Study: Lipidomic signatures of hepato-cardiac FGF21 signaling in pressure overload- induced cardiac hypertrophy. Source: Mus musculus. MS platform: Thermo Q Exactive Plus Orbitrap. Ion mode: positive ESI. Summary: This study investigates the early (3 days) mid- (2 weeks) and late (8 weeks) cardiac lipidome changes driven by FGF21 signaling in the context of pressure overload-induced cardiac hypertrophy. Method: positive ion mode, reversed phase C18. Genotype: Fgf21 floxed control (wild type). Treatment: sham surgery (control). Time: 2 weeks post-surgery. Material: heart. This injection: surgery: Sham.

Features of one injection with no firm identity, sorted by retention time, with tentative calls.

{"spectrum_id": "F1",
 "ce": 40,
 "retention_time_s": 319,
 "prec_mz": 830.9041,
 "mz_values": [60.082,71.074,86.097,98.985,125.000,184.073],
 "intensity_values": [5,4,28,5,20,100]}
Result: By mass alone: 86.097 C5H12N+, 60.082 C3H10N+. The spectrum may be mixed.

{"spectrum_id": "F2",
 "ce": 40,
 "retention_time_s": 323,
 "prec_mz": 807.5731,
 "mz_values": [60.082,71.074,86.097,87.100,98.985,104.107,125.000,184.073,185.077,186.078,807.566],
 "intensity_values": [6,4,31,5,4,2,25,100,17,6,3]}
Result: Probably PC 38:6, C46H80NO8P, as [M+H]+. The selected precursor is its M+1 isotope peak. (p = 0.81)

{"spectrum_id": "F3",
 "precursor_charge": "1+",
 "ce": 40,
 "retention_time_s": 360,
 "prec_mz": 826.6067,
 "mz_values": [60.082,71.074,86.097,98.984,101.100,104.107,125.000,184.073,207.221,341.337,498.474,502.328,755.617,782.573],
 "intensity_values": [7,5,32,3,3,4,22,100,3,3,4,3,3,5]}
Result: By mass alone: 86.097 C5H12N+, 60.082 C3H10N+.

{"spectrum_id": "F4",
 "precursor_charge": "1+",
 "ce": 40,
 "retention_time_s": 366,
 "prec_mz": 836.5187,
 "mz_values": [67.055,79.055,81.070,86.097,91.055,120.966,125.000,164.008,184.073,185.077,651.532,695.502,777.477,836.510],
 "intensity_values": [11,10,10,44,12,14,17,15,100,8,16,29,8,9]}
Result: Mass differences fit C2H8NO4P to 695.502. By mass alone: 91.055 C7H7+, 86.097 C5H12N+, 81.070 C6H9+, 79.055 C6H7+, 67.055 C5H7+.

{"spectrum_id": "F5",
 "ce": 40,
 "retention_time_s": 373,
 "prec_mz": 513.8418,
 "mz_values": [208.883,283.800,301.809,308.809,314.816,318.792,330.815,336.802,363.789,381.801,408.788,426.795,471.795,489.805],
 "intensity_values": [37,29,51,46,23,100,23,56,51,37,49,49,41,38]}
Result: Reads as inorganic or metal-containing ion. (p = 0.80)

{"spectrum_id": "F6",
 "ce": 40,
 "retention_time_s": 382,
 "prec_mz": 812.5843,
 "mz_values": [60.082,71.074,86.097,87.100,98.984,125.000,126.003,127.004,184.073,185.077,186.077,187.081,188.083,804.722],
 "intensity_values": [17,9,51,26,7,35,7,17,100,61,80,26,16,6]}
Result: By mass alone: 86.097 C5H12N+, 60.082 C3H10N+.

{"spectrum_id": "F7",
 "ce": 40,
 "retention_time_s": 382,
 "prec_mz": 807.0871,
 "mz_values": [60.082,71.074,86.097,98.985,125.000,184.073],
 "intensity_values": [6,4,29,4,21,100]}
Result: By mass alone: 86.097 C5H12N+, 60.082 C3H10N+. The spectrum may be mixed.

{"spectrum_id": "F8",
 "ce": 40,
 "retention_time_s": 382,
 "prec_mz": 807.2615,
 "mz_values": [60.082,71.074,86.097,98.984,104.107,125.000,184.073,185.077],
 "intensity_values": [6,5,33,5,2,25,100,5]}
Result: By mass alone: 86.097 C5H12N+, 60.082 C3H10N+. The spectrum may be mixed.
